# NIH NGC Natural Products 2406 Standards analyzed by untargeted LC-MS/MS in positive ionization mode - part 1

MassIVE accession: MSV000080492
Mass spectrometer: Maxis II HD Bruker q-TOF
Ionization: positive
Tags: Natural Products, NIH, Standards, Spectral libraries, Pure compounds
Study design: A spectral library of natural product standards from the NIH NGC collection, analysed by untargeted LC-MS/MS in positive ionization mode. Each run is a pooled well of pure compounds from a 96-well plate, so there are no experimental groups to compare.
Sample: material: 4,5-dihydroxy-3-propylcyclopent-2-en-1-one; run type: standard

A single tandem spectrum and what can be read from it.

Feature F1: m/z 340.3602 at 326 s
• 284.2975	100 = C18H38NO+ (loss of C4H8)
• 340.3564	41 = precursor
• 285.3011	8
• 88.0765	8 = C4H10NO+
• 116.1102	4
• 100.0790	3
• 143.8928	3
• 128.1051	3
• 296.7054	2
ID: Likely formula C22H45NO ([M+H]+, ion C22H46NO+). A better scan would help confirm this. Confidence 0.92.
Structure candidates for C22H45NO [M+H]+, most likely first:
  0.11 N-butyloctadecanamide, CCCCCCCCCCCCCCCCCC(=O)NCCCC
  0.89 none of these
